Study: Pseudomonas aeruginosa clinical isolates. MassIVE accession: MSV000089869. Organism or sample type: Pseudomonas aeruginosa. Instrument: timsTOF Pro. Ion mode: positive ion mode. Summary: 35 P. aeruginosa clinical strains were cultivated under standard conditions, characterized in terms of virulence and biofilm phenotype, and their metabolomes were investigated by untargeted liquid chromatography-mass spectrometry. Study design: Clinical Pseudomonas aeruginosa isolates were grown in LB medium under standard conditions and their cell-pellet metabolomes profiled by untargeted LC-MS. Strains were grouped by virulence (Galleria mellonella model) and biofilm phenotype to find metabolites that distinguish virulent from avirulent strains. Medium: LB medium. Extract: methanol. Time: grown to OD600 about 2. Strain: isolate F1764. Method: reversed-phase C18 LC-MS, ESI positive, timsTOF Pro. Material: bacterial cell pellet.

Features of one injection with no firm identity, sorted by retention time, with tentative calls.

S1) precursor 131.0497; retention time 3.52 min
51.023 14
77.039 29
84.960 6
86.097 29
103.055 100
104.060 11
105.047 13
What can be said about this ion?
Losses from the precursor: CO to 103.055. Fragments with one fitting formula: 103.055 C8H7+, 77.039 C6H5+, 51.023 C4H3+. Formula: undetermined. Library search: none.

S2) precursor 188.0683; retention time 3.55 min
55.934 8
56.050 29 C3H6N+
61.010 16
70.065 48 C4H8N+
74.059 16 C3H8NO+
84.080 100 C5H10N+
85.082 10
86.096 11
90.033 16 C6H4N+
104.050 12 C7H6N+
116.069 25
117.055 8
139.087 8
143.072 10
144.080 12
155.059 9
169.072 7
171.093 23
Annotation?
Tentative composition C9H11NNaO2+. This ion alone may not settle the call. Confidence 0.89.

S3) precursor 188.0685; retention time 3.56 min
56.049 17 C3H6N+
61.011 17
65.061 12
68.050 14 C4H6N+
70.065 51 C4H8N+
72.081 13
74.058 11
81.034 11 C5H5O+
84.044 18 C4H6NO+
84.080 100 C5H10N+
91.054 13 C7H7+
92.051 16
116.071 23 C5H10NO2+
118.065 19 C8H8N+
129.101 18
139.086 14
171.092 48
184.112 14
What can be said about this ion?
Tentative composition C9H11NNaO2+. A better scan would help confirm this. Confidence 0.57.
Candidates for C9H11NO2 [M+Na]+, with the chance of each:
Methyl 2-(methylamino)benzoate, CNc1ccccc1C(=O)OC (0.25)
phenyl-Alanine, CC(Nc1ccccc1)C(=O)O (0.05)
none of these (0.70)

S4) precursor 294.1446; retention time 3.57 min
60.043 6
70.064 6 C4H8N+
84.043 29
86.096 5 C5H12N+
103.055 24
120.081 100 C8H10N+
121.084 17
130.050 31 C5H8NO3+
147.076 30 C5H11N2O3+
166.089 5
What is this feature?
[M+H]+ of C14H19N3O4; probably Phe-Gln, NC(=O)CCC(NC(=O)C(N)Cc1ccccc1)C(=O)O or a near isomer. Likely class: Carboxylic acids and derivatives. Confidence 0.71.
Candidates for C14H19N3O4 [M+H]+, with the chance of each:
Phe-Gln, NC(=O)CCC(NC(=O)C(N)Cc1ccccc1)C(=O)O (0.71)
none of these (0.29)

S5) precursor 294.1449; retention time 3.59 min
84.044 21 C4H6NO+
101.073 6
103.054 15 C8H7+
120.081 100 C8H10N+
121.084 5
130.051 33 C5H8NO3+
147.076 30 C5H11N2O3+
Which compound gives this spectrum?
[M+H]+ of C14H19N3O4; probably Phe-Gln, NC(=O)CCC(NC(=O)C(N)Cc1ccccc1)C(=O)O or a near isomer. Likely class: Carboxylic acids and derivatives. Confidence 0.72.
Candidates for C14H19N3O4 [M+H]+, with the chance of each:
Phe-Gln, NC(=O)CCC(NC(=O)C(N)Cc1ccccc1)C(=O)O (0.72)
none of these (0.28)

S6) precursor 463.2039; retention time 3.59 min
56.049 26 C3H6N+
70.065 28 C4H8N+
72.080 100 C4H10N+
74.059 53 C3H8NO+
84.080 35 C5H10N+
104.052 27
127.087 63 C6H11N2O+
129.068 24
130.064 23 C9H8N+
134.046 32 C4H8NO4+
148.060 30 C5H10NO4+
171.075 34
175.090 29
189.086 30 C7H13N2O4+
203.084 33
217.083 68 C8H13N2O5+
245.075 51
247.131 32 C13H17N3O2+•
Best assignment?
C18H31N4O10+; most likely C18H30N4O10 as [M+H]+. No structure assigned. Likely class: Polypeptides. Confidence 0.89.

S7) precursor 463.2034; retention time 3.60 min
56.049 23 C3H6N+
72.080 100 C4H10N+
73.084 25
74.060 34 C3H8NO+
84.044 31 C4H6NO+
102.054 14 C4H8NO2+
104.053 18
126.057 17
127.087 40 C6H11N2O+
130.050 15 C5H8NO3+
148.061 19 C5H10NO4+
166.087 23 C9H12NO2+
175.093 17
187.108 23 C8H15N2O3+
189.088 16 C7H13N2O4+
217.083 77 C8H13N2O5+
245.078 18 C9H13N2O6+
247.130 44 C10H19N2O5+
What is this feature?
C18H31N4O10+; most likely C18H30N4O10 as [M+H]+. No structure assigned. Likely class: Polypeptides. Confidence 0.89.

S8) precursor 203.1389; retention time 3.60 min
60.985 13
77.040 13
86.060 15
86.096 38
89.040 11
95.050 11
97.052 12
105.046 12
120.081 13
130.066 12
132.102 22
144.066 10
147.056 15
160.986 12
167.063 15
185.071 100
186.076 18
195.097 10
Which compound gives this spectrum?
The ion is C9H19N2O3+. A better scan would help confirm this.

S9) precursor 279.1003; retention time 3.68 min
56.050 47 C3H6N+
57.031 14
57.053 11
61.010 15 C2H5S+
84.044 100 C4H6NO+
87.025 9
88.066 11
94.065 20 C6H8N+
104.052 91 C4H10NS+
110.060 11 C6H8NO+
120.083 34
127.049 10 C5H7N2O2+
130.050 25 C5H8NO3+
133.033 26 C5H9O2S+
150.059 21 C5H12NO2S+
151.062 11 C8H9NO2+•
170.062 10 C8H12NOS+
262.073 16 C10H16NO5S+
Annotation?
[M+H]+ of C10H18N2O5S; best candidate, uncertain: gamma-Glutamylmethionine, CSCCC(NC(=O)CCC(N)C(=O)O)C(=O)O. Likely class: Carboxylic acids and derivatives. Confidence 0.59.
Candidates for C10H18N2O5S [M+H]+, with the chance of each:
gamma-Glutamylmethionine, CSCCC(NC(=O)CCC(N)C(=O)O)C(=O)O (0.59)
Met-Glu, CSCCC(N)C(=O)NC(CCC(=O)O)C(=O)O (0.04)
none of these (0.37)

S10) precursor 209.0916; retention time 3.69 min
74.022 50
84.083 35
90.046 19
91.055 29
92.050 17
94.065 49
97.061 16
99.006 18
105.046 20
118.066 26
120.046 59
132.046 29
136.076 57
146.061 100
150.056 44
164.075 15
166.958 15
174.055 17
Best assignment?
The ion is C10H13N2O3+. A better scan would help confirm this.

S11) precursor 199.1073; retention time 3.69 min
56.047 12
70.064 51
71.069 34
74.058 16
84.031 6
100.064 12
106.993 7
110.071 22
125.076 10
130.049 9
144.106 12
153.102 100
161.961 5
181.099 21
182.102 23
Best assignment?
C9H15N2O3+; most likely C9H14N2O3 as [M+H]+. No structure assigned.

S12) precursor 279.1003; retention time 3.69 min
56.049 31 C3H6N+
61.010 40
70.030 16
84.044 100 C4H6NO+
104.053 64 C4H10NS+
104.999 10
110.072 11
120.081 31 C8H10N+
121.084 10
129.101 16 C6H13N2O+
130.051 43
133.031 51
150.058 68 C5H12NO2S+ (piece *NC(CCSC)C(=O)O)
158.062 12
162.106 13
168.066 36 C8H10NO3+
213.089 10
216.070 17 C9H14NO3S+
What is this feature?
Likely gamma-Glutamylmethionine, CSCCC(NC(=O)CCC(N)C(=O)O)C(=O)O (C10H18N2O5S, [M+H]+). Likely class: Carboxylic acids and derivatives. Confidence 0.74.
Candidates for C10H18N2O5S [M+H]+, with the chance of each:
gamma-Glutamylmethionine, CSCCC(NC(=O)CCC(N)C(=O)O)C(=O)O (0.74)
none of these (0.26)

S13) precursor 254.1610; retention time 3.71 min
70.065 24 C4H8N+
98.060 9 C5H8NO+
125.071 5 C6H9N2O+
167.119 8 C9H15N2O+
194.128 8 C10H16N3O+
195.113 100 C10H15N2O2+
196.117 10
254.160 27 precursor
What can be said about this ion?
[M+H]+ of C11H19N5O2; a weak lead is Verpacamide A, NC(N)=NCCCC1NC(=O)C2CCCN2C1=O or something close to it. Likely class: Carboxylic acids and derivatives. Confidence 0.59.
Candidates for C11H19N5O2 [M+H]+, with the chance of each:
Verpacamide A, NC(N)=NCCCC1NC(=O)C2CCCN2C1=O (0.59)
none of these (0.41)

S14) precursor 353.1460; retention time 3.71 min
56.049 9 C3H6N+
70.033 8
70.067 6
79.054 6 C6H7+
84.044 7 C4H6NO+
93.070 6 C7H9+
103.054 12 C8H7+
107.052 6
120.081 45 C8H10N+
136.075 7 C8H10NO+
141.056 6
144.080 6
166.089 16
172.098 6 C8H14NO3+
188.069 100 C9H11NNaO2+
189.071 13
190.064 8 C14H8N+
240.132 5
Which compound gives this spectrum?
Tentative composition C18H22N2NaO4+. Confidence 0.81.

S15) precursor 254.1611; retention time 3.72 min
70.064 30 C4H8N+
98.060 9 C5H8NO+
122.096 4 C8H12N+
125.071 10 C6H9N2O+
167.118 7 C9H15N2O+
194.128 12 C10H16N3O+
195.113 100 C10H15N2O2+
196.117 10
254.161 34 precursor
Best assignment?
[M+H]+ of C11H19N5O2; a weak lead is Verpacamide A, NC(N)=NCCCC1NC(=O)C2CCCN2C1=O or something close to it. Likely class: Carboxylic acids and derivatives. Confidence 0.58.
Candidates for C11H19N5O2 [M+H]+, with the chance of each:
Verpacamide A, NC(N)=NCCCC1NC(=O)C2CCCN2C1=O (0.58)
none of these (0.42)

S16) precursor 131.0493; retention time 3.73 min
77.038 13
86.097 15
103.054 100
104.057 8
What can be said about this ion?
Losses from the precursor: CO to 103.054. Fragments with one fitting formula: 103.054 C8H7+, 77.038 C6H5+. Formula: undetermined. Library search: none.

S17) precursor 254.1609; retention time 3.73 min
70.065 33 C4H8N+
98.059 8 C5H8NO+
122.097 4 C8H12N+
125.071 5 C6H9N2O+
167.118 8 C9H15N2O+
194.129 9 C10H16N3O+
195.113 100 C10H15N2O2+
196.117 6
254.162 24 precursor
Which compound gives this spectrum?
[M+H]+ of C11H19N5O2; a weak lead is Verpacamide A, NC(N)=NCCCC1NC(=O)C2CCCN2C1=O or something close to it. Likely class: Carboxylic acids and derivatives. Confidence 0.58.
Candidates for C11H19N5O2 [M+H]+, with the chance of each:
Verpacamide A, NC(N)=NCCCC1NC(=O)C2CCCN2C1=O (0.58)
none of these (0.42)

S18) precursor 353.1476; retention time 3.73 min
56.050 11 C3H6N+
67.055 6 C5H7+
70.064 13 C4H8N+
79.053 7
86.097 15 C5H12N+
103.053 11 C8H7+
104.058 6
110.071 7
120.081 50 C8H10N+ phenylalanine immonium
121.086 16
131.080 7
166.087 29 C9H12NO2+
167.090 10
172.096 9
188.068 100 C9H11NNaO2+
189.071 17
190.109 12 C11H14N2O+•
199.123 7 C13H15N2+
Which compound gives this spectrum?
Likely Phenylalanine, NC(Cc1ccccc1)C(=O)O (C9H11NO2, [2M+Na]+). Likely class: Carboxylic acids and derivatives. This ion alone may not settle the call. Confidence 0.89.

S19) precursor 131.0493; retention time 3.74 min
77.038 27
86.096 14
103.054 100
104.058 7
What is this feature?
Losses from the precursor: CO to 103.054. Fragments with one fitting formula: 103.054 C8H7+, 77.038 C6H5+. Formula: undetermined. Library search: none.

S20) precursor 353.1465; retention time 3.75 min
70.065 8 C4H8N+
79.056 7
84.083 13
85.046 6
98.033 9
103.056 23
107.047 7 C5H8NaO+
120.081 60 C8H10N+ phenylalanine immonium
138.103 7
144.099 7
147.119 7
166.087 22 C9H12NO2+
174.013 6
174.051 8
188.070 100 C11H10NO2+
228.998 7
283.012 7
310.062 7
Annotation?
Likely Phenylalanine, NC(Cc1ccccc1)C(=O)O (C9H11NO2, [2M+Na]+). Likely class: Carboxylic acids and derivatives. This ion alone may not settle the call. Confidence 0.89.

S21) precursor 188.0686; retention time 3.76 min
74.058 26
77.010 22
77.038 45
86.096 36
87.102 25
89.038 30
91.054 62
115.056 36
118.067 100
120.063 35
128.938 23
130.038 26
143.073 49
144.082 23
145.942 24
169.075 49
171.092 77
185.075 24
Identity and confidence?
Tentative composition C9H11NNaO2+. A better scan would help confirm this.

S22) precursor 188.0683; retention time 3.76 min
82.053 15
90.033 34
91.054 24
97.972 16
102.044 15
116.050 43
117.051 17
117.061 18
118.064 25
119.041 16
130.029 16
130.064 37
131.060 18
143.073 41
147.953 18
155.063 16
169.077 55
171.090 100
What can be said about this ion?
Tentative composition C9H11NNaO2+. A better scan would help confirm this.

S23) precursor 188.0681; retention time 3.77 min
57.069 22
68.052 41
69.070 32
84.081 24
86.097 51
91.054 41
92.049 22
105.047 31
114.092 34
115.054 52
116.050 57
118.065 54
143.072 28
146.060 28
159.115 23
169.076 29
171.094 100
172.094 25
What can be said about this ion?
Tentative composition C9H11NNaO2+. A better scan would help confirm this.

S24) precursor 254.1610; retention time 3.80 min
70.065 14 C4H8N+
98.060 4 C5H8NO+
125.071 5 C6H9N2O+
167.118 6 C9H15N2O+
194.129 8 C10H16N3O+
195.113 100 C10H15N2O2+
196.117 6
254.161 32 precursor
Which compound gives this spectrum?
[M+H]+ of C11H19N5O2; a weak lead is Verpacamide A, NC(N)=NCCCC1NC(=O)C2CCCN2C1=O or something close to it. Likely class: Carboxylic acids and derivatives. Confidence 0.60.
Candidates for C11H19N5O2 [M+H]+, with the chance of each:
Verpacamide A, NC(N)=NCCCC1NC(=O)C2CCCN2C1=O (0.60)
none of these (0.40)

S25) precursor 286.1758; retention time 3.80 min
55.054 47 C4H7+
70.064 100 C4H8N+
72.081 14 C4H10N+
79.053 9
82.064 9
84.081 9 C5H10N+
97.027 10 C3H3N3O+•
112.049 12
112.081 9
112.111 14 C7H14N+
115.005 11
136.061 10 C4H10NO4+
137.048 12 C7H7NO2+•
140.069 11
153.043 9
184.052 12
187.107 72
226.921 9
What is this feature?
C13H24N3O4+; most likely C13H23N3O4 as [M+H]+. No structure assigned. Likely class: Carboxylic acids and derivatives. Confidence 0.84.
Candidates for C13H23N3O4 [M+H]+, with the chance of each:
Val-Pro-Ala, CC(NC(=O)C1CCCN1C(=O)C(N)C(C)C)C(=O)O (0.07)
COC(=O)CNC(=O)C1CCCN1C(=O)C(N)C(C)C (in silico) (0.04)
none of these (0.89)
